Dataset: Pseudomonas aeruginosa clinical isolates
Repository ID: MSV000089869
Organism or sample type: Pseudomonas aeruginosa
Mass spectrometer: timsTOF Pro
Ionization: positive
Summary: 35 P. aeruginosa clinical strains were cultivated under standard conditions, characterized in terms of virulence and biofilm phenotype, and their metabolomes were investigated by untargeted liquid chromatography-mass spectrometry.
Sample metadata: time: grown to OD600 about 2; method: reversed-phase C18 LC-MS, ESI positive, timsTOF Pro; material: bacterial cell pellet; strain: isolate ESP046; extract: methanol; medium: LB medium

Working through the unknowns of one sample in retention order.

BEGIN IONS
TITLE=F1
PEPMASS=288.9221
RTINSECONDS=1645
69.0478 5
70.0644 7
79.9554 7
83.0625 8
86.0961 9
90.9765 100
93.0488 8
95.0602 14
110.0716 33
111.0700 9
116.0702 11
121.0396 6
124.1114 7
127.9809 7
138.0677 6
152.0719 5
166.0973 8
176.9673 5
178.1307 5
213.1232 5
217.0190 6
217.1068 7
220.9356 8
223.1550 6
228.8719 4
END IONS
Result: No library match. No confident formula. Low-mass fragments fit 86.0961 C5H12N+.

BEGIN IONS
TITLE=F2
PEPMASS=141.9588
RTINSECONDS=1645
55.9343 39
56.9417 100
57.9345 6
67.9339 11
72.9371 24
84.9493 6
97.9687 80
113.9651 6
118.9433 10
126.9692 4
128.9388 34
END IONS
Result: Reads as inorganic or metal-containing ion.

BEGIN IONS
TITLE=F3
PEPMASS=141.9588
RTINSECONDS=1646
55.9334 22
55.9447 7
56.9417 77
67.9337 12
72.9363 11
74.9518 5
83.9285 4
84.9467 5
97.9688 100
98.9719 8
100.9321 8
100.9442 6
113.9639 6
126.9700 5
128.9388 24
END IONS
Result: Reads as inorganic or metal-containing ion.

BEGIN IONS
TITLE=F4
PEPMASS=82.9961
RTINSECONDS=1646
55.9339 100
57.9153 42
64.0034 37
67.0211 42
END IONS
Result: Reads as inorganic or metal-containing ion. This scan alone may not settle the call.

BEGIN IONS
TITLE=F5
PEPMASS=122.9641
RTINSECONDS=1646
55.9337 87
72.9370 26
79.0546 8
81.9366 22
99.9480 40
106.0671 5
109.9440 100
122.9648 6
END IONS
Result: Reads as inorganic or metal-containing ion.

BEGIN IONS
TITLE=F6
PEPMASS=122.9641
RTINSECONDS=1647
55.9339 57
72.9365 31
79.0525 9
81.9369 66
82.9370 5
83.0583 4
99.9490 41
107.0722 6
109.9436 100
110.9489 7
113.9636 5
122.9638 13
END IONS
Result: Reads as inorganic or metal-containing ion.

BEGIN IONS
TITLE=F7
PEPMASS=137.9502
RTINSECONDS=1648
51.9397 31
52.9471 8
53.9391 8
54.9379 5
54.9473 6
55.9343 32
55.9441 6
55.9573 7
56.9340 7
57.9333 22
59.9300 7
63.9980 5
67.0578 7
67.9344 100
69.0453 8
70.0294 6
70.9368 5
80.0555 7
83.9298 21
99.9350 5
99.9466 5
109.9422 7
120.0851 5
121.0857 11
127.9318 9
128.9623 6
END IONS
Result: Reads as inorganic or metal-containing ion.

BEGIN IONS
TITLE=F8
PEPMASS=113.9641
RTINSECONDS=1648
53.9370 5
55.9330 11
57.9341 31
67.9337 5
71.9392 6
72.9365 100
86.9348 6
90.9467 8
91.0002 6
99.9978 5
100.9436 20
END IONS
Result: Reads as inorganic or metal-containing ion.

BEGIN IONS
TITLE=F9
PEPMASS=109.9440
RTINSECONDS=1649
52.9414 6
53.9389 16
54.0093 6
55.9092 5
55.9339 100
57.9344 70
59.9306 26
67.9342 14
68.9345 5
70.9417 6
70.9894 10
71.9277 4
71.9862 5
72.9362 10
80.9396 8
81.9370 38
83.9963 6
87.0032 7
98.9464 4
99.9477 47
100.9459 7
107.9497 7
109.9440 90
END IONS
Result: Reads as inorganic or metal-containing ion.

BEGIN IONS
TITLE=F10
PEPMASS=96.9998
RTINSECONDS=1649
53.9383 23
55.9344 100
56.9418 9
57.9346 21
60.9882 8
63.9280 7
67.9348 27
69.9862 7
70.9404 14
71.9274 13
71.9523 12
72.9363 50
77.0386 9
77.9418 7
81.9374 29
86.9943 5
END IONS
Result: Reads as inorganic or metal-containing ion.

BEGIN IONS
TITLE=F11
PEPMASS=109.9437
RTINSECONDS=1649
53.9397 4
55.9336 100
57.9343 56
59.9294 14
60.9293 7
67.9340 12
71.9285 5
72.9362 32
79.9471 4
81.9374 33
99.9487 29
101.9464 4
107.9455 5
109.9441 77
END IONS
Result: Reads as inorganic or metal-containing ion.

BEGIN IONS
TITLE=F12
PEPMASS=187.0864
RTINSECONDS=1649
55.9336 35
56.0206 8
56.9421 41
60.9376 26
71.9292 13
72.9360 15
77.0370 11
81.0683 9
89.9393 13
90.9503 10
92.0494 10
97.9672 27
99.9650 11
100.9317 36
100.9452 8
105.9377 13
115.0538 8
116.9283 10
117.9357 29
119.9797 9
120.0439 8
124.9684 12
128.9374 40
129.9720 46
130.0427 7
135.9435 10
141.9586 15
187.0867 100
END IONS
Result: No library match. No confident formula. Low-mass fragments fit 115.0538 C9H7+, 92.0494 C6H6N+.

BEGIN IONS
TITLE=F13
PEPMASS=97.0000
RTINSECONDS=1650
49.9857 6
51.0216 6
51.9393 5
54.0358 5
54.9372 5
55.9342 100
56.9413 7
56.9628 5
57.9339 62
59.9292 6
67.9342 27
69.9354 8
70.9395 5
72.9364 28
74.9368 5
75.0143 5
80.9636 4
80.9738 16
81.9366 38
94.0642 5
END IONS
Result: Reads as inorganic or metal-containing ion.

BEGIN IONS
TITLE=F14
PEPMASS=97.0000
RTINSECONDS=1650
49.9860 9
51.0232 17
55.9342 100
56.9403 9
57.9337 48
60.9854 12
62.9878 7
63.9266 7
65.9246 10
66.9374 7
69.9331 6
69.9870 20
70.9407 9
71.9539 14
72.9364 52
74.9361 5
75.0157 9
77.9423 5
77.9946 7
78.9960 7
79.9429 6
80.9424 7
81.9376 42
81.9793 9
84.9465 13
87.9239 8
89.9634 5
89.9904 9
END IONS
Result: Reads as inorganic or metal-containing ion.

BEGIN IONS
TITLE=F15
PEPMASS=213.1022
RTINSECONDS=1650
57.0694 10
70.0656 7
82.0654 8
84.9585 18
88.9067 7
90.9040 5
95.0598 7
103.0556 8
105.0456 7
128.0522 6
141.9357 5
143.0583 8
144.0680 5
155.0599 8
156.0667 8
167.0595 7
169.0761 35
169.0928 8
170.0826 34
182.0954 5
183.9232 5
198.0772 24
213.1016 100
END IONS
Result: C13H13N2O+; most likely C13H12N2O as [M+H]+. No structure assigned.

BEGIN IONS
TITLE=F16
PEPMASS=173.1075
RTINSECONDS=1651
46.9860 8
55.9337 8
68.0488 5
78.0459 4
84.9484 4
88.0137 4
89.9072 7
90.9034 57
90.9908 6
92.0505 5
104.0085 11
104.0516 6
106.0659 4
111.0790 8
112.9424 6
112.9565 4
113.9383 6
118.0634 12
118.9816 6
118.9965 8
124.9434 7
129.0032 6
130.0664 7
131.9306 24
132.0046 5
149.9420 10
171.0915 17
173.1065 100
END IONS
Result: Tentative composition C11H13N2+. This scan alone may not settle the call.

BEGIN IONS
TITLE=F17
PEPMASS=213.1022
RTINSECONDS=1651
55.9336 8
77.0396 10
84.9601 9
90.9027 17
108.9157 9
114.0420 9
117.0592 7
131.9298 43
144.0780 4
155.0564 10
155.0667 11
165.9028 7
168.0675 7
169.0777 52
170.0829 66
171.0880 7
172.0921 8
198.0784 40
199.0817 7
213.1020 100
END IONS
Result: The ion is C13H13N2O+. This scan alone may not settle the call.

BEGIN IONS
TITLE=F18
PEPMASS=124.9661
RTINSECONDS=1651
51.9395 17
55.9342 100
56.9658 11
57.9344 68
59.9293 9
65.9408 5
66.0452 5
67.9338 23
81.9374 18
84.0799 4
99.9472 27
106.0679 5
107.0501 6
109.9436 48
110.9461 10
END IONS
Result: Reads as inorganic or metal-containing ion.

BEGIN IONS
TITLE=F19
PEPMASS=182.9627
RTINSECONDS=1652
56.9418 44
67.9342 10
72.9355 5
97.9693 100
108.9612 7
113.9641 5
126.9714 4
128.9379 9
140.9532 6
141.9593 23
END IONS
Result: Reads as inorganic or metal-containing ion.
